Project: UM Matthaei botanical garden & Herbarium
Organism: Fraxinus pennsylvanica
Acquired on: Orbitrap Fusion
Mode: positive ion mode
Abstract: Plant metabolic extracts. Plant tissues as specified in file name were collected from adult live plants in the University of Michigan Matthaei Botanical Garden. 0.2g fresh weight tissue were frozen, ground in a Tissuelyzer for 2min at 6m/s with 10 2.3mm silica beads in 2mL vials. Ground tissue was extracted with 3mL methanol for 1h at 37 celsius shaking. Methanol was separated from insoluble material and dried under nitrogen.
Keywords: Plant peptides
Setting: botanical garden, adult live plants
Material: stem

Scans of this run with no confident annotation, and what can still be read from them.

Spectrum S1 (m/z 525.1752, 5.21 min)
121.0649, 25.51 C8H9O+
165.0545, 100.00 C9H9O3+
177.0547, 12.57 C10H9O3+
255.1015, 12.27 C16H15O3+
265.0859, 11.47 C17H13O3+
269.0804, 25.51 C16H13O4+
271.0955, 13.15 C16H15O4+
283.0958, 58.22 C17H15O4+
285.0765, 14.90 C16H13O5+
287.0910, 28.86 C16H15O5+
301.1066, 80.28 C17H17O5+
451.1399, 15.25 C25H23O8+ (loss of C3H6O2)
483.1639, 13.51 C26H27O9+ (loss of C2H2O)
525.1790, 10.81 C28H29O10+ precursor
Best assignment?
Best ion formula, uncertain: C28H29O10+. (p = 0.74)

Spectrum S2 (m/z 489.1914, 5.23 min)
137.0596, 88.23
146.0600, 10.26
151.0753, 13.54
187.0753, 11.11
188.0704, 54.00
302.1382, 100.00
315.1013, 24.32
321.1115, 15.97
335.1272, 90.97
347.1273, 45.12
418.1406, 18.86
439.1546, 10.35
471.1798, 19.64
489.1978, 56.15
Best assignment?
Losses from the precursor: H2O to 471.1798. Low-mass fragments fit 151.0753 C9H11O2+.

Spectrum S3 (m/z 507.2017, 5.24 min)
121.0650, 14.07 C8H9O+
137.0596, 100.00 C8H9O2+
149.0595, 23.90 C9H9O2+
151.0753, 82.57 C9H11O2+
175.0747, 17.96 C11H11O2+
199.0751, 43.46 C13H11O2+
291.1019, 18.76 C19H15O3+
321.1112, 22.00 C20H17O4+
323.1273, 41.63 C20H19O4+
335.1271, 40.26 C21H19O4+
347.1279, 14.20 C22H19O4+
418.1400, 26.90 C25H22O6+•
459.1805, 11.33 C28H27O6+ (loss of CH4O2)
489.1915, 11.75 C29H29O7+ (loss of H2O)
Identity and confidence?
Ion C29H31O8+, likely [M+H]+ of C29H30O8; structure open. (p = 0.78)

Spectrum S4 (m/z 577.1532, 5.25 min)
123.1170, 4.96 C9H15+
155.0700, 3.25
169.0855, 7.16 C9H13O3+
169.1218, 5.12 C10H17O2+
187.1320, 2.87
188.0695, 4.47
197.0804, 2.29
211.0966, 5.38 C11H15O4+
331.1730, 2.66
383.0737, 10.43 C18H16NaO8+
390.1517, 5.00
399.1007, 3.15
415.0994, 100.00 C19H20NaO9+
577.1496, 55.57 C25H30NaO14+ precursor
Annotation?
Tentatively COC(=O)C1=COC(OC2OC(CO)C(O)C(O)C2O)C(=CC(=O)OCCc2ccc(O)cc2)C1CC(=O)O or a related isomer (C25H30O14, [M+Na]+). (p = 0.51).
Candidates for C25H30O14 [M+Na]+, with the chance of each: COC(=O)C1=COC(OC2OC(CO)C(O)C(O)C2O)C(=CC(=O)O)C1CC(=O)OCCc1ccc(O)cc1 (30%) | COC(=O)C1=COC(OC2OC(CO)C(O)C(O)C2O)C(=CC(=O)OCCc2ccc(O)cc2)C1CC(=O)O (13%) | COC(=O)C1=COC(OC2OC(CO)C(O)C(O)C2O)C(=CC(=O)O)C1COC(=O)CCc1ccc(O)cc1 (4%) | not listed (53%)

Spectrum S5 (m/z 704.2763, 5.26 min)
57.9418, 5.44
59.0558, 4.85
121.0648, 100.00 C8H9O+
165.0544, 19.59 C9H9O3+
272.0899, 10.10
300.0862, 11.33 C16H14NO5+
362.1248, 6.10
387.9375, 7.95
Identity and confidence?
[M+NH4]+ of C31H42O17; probably Excelside b, CC=C1C(OC2OC(COC3OC(CO)C(O)C(O)C3O)C(O)C(O)C2O)OC=C(C(=O)OC)C1CC(=O)OCCc1ccc(O)cc1 or a near isomer. (p = 0.84).
Candidates for C31H42O17 [M+NH4]+, with the chance of each: Excelside b, CC=C1C(OC2OC(COC3OC(CO)C(O)C(O)C3O)C(O)C(O)C2O)OC=C(C(=O)OC)C1CC(=O)OCCc1ccc(O)cc1 (44%) | C=CC1C(OC2OC(COC3OC(CO)C(O)C(O)C3O)C(O)C(O)C2O)OC=C(C(=O)OC)C1CC(=O)OCCc1ccc(O)cc1 (13%) | CC=C1C(OC2OC(CO)C(O)C(OC3OC(CO)C(O)C(O)C3O)C2O)OC=C(C(=O)OC)C1CC(=O)OCCc1ccc(O)cc1 (11%) | Excelsioside O-glucopyranoside, CC=C1C(OC2OC(CO)C(O)C(O)C2O)OC=C(C(=O)OC)C1CC(=O)Oc1ccc(CCOC2OC(CO)C(O)C(O)C2O)cc1 (6%) | not listed (26%)

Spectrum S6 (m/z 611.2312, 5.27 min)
263.0510, 2.03
405.1879, 52.44 C20H30NaO7+
431.1667, 17.25 C21H28NaO8+
449.1777, 100.00 C21H30NaO9+
611.2300, 88.18 C27H40NaO14+ precursor
Annotation?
Best ion formula, uncertain: C27H40NaO14+. (p = 0.60)

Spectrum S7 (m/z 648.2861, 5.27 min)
121.0653, 4.55 C8H9O+
151.0388, 29.10 C8H7O3+
165.0545, 100.00 C9H9O3+
193.0492, 15.77 C10H9O4+
199.0962, 40.89 C10H15O4+
207.0649, 10.73 C11H11O4+
225.0755, 25.02 C11H13O5+
331.1168, 69.29 C18H19O6+
373.1303, 5.73
391.1388, 15.09
405.1565, 4.50
406.0739, 3.59
449.1057, 4.59
450.1045, 5.53
Which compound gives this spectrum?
Tentatively CC=C1C(OC2OC(CO)C(O)C(O)C2O)OC=C(C(=O)OC)C1CC(=O)OCC(C(=O)OC)C1CCC(C)C1C(=O)OC or a related isomer (C29H42O15, [M+NH4]+). Class: Prenol lipids. (p = 0.51).
Candidates for C29H42O15 [M+NH4]+, with the chance of each: CC=C1C(OC2OC(CO)C(O)C(O)C2O)OC=C(C(=O)OC)C1CC(=O)OCC(C(=O)OC)C1CCC(C)C1C(=O)OC (38%) | C=CC1C(OC2OC(CO)C(O)C(O)C2O)OC=C(C(=O)OC)C1CC(=O)OC1CC2C(COC(O)C2C(=O)OCC)C1C (in silico) (3%) | not listed (59%)

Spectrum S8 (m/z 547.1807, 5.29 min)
294.0884, 30.00 C18H14O4+•
309.1110, 9.75 C19H17O4+
323.0907, 10.42 C19H15O5+
325.1062, 16.05 C19H17O5+
326.1146, 15.09 C19H18O5+•
337.1062, 26.73 C20H17O5+
338.1146, 10.85 C20H18O5+•
341.1378, 88.62 C20H21O5+
353.1001, 9.63
357.1331, 10.92 C20H21O6+
367.1165, 15.05 C21H19O6+
369.1327, 68.55 C21H21O6+
385.1263, 15.78
547.1797, 100.00 C27H31O12+ precursor
Annotation?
Best ion formula, uncertain: C27H31O12+. (p = 0.78)

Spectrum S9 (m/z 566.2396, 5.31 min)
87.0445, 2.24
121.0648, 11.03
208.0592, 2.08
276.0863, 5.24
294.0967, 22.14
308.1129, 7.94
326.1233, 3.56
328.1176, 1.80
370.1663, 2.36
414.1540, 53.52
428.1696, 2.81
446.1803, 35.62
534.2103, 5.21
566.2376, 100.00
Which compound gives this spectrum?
Ranked ion formulas (unconfirmed): C31H36NO9+, score 0.24. Low-mass fragments fit 121.0648 C8H9O+.

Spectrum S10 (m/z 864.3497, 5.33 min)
125.0596, 90.77 C7H9O2+
143.0701, 100.00 C7H11O3+
145.1010, 19.36 C11H13+
173.0958, 42.11 C12H13O+
177.1270, 18.73 C12H17O+
181.0493, 25.51 C9H9O4+
187.1114, 52.78 C13H15O+
191.1063, 31.64 C12H15O2+
205.0491, 25.59 C11H9O4+
205.1220, 80.27 C13H17O2+
215.1063, 99.07 C14H15O2+
223.0597, 32.47 C11H11O5+
233.1167, 96.73 C14H17O3+
251.1272, 37.45 C14H19O4+
What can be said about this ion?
Best ion formula, uncertain: C38H58NO21+. Another ion of the same compound would help confirm this. (p = 0.74)

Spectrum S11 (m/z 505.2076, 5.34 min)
83.0497, 18.82 C5H7O+
97.0652, 16.64 C6H9O+
121.0649, 18.64 C8H9O+
125.0597, 100.00 C7H9O2+
137.0597, 18.98 C8H9O2+
143.0701, 38.23 C7H11O3+
145.1012, 36.16 C11H13+
173.0960, 45.14 C12H13O+
181.0487, 18.19 C9H9O4+
187.1113, 53.27 C13H15O+
191.1064, 24.02 C12H15O2+
205.1219, 37.70 C13H17O2+
215.1064, 45.19 C14H15O2+
233.1172, 15.09 C14H17O3+
What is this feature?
Best ion formula, uncertain: C26H33O10+. (p = 0.55)

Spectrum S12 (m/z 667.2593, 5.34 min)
97.0652, 14.86 C6H9O+
125.0597, 100.00 C7H9O2+
143.0702, 54.05 C7H11O3+
145.1010, 30.62 C11H13+
151.0751, 13.68 C9H11O2+
159.1171, 14.39 C12H15+
173.0959, 47.56 C12H13O+
177.1267, 14.95 C12H17O+
181.0496, 13.89 C9H9O4+
187.1115, 56.79 C13H15O+
191.1061, 24.56 C12H15O2+
205.1221, 45.39 C13H17O2+
215.1064, 71.53 C14H15O2+
233.1169, 34.91 C14H17O3+
Annotation?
Best ion formula, uncertain: C32H43O15+. (p = 0.70)

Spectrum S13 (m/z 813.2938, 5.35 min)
82.9095, 4.76
334.8979, 6.67
334.9302, 5.73
334.9623, 4.91
365.1201, 7.59 C16H22NaO8+
379.1362, 18.76 C17H24NaO8+
395.1291, 11.16
439.1338, 6.62 C31H19O3+
593.6394, 4.06
651.2403, 40.67 C33H40NaO12+
670.3918, 6.06
706.0223, 4.29
746.2265, 7.18
813.2921, 100.00 C39H50NaO17+ precursor
Best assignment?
Ion C39H50NaO17+, likely [M+Na]+ of C39H50O17; structure open. Class: Lignan glycosides. Another ion of the same compound would help confirm this. (p = 0.84)

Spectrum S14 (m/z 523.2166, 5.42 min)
81.0704, 22.49 C6H9+
121.0648, 48.66 C8H9O+
123.1169, 59.38 C9H15+
151.0388, 19.27 C8H7O3+
177.0545, 48.90 C10H9O3+
193.0496, 6.86 C10H9O4+
245.0632, 10.91 C8H14NaO7+
257.1508, 30.40 C15H22NaO2+
259.1663, 8.54 C15H24NaO2+
275.1611, 10.23 C15H24NaO3+
289.0526, 76.95 C9H14NaO9+
319.1537, 11.11 C18H23O5+
479.2249, 37.16 C23H36NaO9+ (loss of CO2)
523.2153, 100.00 C24H36NaO11+ precursor
What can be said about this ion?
Ion C24H36NaO11+, likely [M+Na]+ of C24H36O11; structure open. This scan alone may not settle the call. (p = 0.84)

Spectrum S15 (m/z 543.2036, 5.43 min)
121.0648, 11.00 C8H9O+
122.0682, 4.39
165.0546, 1.97
205.0471, 3.45 C9H10NaO4+
275.0521, 18.88 C12H12NaO6+
289.0678, 4.33 C13H14NaO6+
291.0833, 8.28 C13H16NaO6+
307.0784, 76.03 C13H16NaO7+
349.1250, 23.52 C16H22NaO7+
363.1414, 3.52 C17H24NaO7+
365.1569, 4.75 C17H26NaO7+
381.1512, 71.00 C17H26NaO8+
469.1313, 69.14 C19H26NaO12+ (loss of C4H10O)
543.2041, 100.00 C23H36NaO13+ precursor
Identity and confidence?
Best ion formula, uncertain: C23H36NaO13+. (p = 0.51)

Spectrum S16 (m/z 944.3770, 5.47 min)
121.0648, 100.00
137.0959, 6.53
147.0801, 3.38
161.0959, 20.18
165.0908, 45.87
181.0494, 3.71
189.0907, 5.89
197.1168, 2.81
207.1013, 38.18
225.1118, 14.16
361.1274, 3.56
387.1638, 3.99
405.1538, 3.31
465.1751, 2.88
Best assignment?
Low-mass fragments fit 137.0959 C9H13O+, 121.0648 C8H9O+.

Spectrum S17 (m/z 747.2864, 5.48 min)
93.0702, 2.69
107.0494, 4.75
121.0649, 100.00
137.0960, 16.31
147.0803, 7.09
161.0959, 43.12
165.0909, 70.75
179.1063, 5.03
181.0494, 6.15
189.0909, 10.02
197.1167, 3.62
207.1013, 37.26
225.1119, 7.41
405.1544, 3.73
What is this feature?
Ranked ion formulas (unconfirmed): C37H47O16+, score 0.86. The first would be C37H46O16 as [M+H]+. Assuming C37H47O16+: main product ions: 225.1119 C12H17O4+, 207.1013 C12H15O3+, 189.0909 C12H13O2+, 181.0494 C9H9O4+, 179.1063 C11H15O2+, 165.0909 C10H13O2+, 161.0959 C11H13O+, 147.0803 C10H11O+, 137.0960 C9H13O+, 121.0649 C8H9O+, 107.0494 C7H7O+.

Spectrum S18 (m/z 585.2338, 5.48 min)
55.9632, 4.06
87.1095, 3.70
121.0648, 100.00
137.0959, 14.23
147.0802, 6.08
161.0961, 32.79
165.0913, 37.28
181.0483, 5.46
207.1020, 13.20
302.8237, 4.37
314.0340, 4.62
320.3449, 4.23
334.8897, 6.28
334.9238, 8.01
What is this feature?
Ranked ion formulas (unconfirmed): C32H33N4O7+, score 0.08. Low-mass fragments fit 165.0913 C10H13O2+, 137.0959 C9H13O+, 121.0648 C8H9O+.

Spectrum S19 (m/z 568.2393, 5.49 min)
121.0648, 16.13 C8H9O+
151.0387, 16.97 C8H7O3+
165.0544, 100.00 C9H9O3+
173.1264, 7.03
193.0491, 10.64 C10H9O4+
355.6631, 6.48
568.2465, 10.25
What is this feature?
Best ion formula, uncertain: C27H38NO12+. (p = 0.59)

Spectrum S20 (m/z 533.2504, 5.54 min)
95.0861, 6.92 C7H11+
121.1012, 6.40 C9H13+
137.0959, 4.74 C9H13O+
149.0959, 8.63 C10H13O+
167.1065, 11.49 C10H15O2+
188.0704, 100.00 C11H10NO2+
205.0970, 91.26 C11H13N2O2+
215.0813, 39.75 C12H11N2O2+
249.0268, 9.70
291.0381, 29.69
353.1855, 76.42 C21H25N2O3+
355.1419, 11.04 C20H21NO5+•
371.1963, 37.77 C21H27N2O4+
487.1847, 41.60 C25H29NO9+•
Identity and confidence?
Best ion formula, uncertain: C27H37N2O9+. (p = 0.55)

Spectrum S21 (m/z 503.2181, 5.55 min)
121.0648, 3.33
146.0599, 11.27 C9H8NO+
164.0708, 2.64
188.0704, 43.04 C11H10NO2+
196.0960, 2.02
284.1275, 2.73
316.1538, 100.00 C18H22NO4+
374.1588, 2.02
503.2171, 36.84 C29H31N2O6+ precursor
Which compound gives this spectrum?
Best ion formula, uncertain: C29H31N2O6+. (p = 0.60)

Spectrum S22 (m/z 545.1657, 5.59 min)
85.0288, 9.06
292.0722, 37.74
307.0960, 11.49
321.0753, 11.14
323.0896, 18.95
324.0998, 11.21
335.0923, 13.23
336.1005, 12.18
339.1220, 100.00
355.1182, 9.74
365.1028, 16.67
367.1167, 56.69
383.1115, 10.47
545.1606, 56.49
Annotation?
Losses from the precursor: C6H10O5 to 383.1115, C6H12O6 to 365.1028. Low-mass fragments fit 85.0288 C4H5O2+.

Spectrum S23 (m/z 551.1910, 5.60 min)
121.0648, 44.29 C8H9O+
165.0544, 100.00 C9H9O3+
175.0388, 3.26
371.1119, 5.53 C20H19O7+
445.1280, 4.15 C26H21O7+
477.1536, 21.44 C27H25O8+ (loss of C3H6O2)
509.1802, 4.54 C28H29O9+ (loss of C2H2O)
Identity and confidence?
Best ion formula, uncertain: C30H31O10+. (p = 0.50)

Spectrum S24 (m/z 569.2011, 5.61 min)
95.0494, 3.52
121.0648, 93.31 C8H9O+
123.0442, 3.18
151.0388, 27.69 C8H7O3+
165.0544, 100.00 C9H9O3+
175.0387, 4.64 C10H7O3+
193.0493, 11.87 C10H9O4+
225.0751, 3.22
313.1064, 2.34
445.1267, 2.49
463.1379, 4.66 C26H23O8+
477.1534, 4.43 C27H25O8+ (loss of C3H8O3)
495.1644, 15.09 C27H27O9+ (loss of C3H6O2)
Which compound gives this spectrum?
Best ion formula, uncertain: C30H33O11+. (p = 0.82)

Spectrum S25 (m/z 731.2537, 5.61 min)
121.0648, 57.18 C8H9O+
151.0389, 11.24 C8H7O3+
165.0544, 100.00 C9H9O3+
175.0388, 3.44
193.0491, 5.27 C10H9O4+
207.0649, 3.60
225.0748, 3.39
313.1058, 3.31
445.1267, 2.58
477.1543, 10.85 C27H25O8+
495.1635, 5.90 C27H27O9+
Best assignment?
Best ion formula, uncertain: C36H43O16+. (p = 0.69)

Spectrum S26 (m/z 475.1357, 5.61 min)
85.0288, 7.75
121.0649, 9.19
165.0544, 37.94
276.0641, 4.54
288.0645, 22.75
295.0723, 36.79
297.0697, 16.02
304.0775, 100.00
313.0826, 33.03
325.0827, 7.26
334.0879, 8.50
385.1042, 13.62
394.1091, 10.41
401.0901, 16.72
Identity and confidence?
Losses from the precursor: C6H10O5 to 313.0826, C6H12O6 to 295.0723. Low-mass fragments fit 121.0649 C8H9O+, 85.0288 C4H5O2+.

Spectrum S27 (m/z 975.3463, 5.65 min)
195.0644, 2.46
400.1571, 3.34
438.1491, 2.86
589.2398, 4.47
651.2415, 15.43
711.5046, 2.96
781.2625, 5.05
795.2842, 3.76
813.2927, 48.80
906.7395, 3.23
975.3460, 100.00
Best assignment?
Losses from the precursor: C6H10O5 to 813.2927, C12H20O10 to 651.2415.

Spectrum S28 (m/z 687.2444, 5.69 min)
165.0547, 9.99 C9H9O3+
221.0955, 5.76 C16H13O+
225.0899, 9.09 C15H13O2+
237.0909, 3.88
239.1063, 100.00 C16H15O2+
253.1227, 6.43 C17H17O2+
257.1171, 31.86 C16H17O3+
271.1323, 4.66 C17H19O3+
389.1375, 39.89 C24H21O5+
413.1228, 10.67 C22H21O8+
421.1639, 20.52 C25H25O6+
581.1800, 5.94 C34H29O9+
613.2090, 9.81
655.2178, 4.32 C37H35O11+ (loss of CH4O)
Best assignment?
Best ion formula, uncertain: C38H39O12+. (p = 0.55)

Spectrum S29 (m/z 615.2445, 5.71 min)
81.0703, 17.59 C6H9+
123.1168, 44.56 C9H15+
149.0231, 20.54 C8H5O3+
165.0546, 94.97 C9H9O3+
181.0495, 90.97 C9H9O4+
191.0330, 14.23 C10H7O4+
205.0497, 20.34 C11H9O4+
223.0605, 10.16 C11H11O5+
301.1430, 100.00 C18H21O4+
319.1541, 14.82 C18H23O5+
333.1697, 50.00 C19H25O5+
334.9078, 16.09
334.9456, 12.25
343.1537, 24.17 C20H23O5+
Best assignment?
Ion C32H39O12+, likely [M+H]+ of C32H38O12; structure open. This scan alone may not settle the call. (p = 0.70)
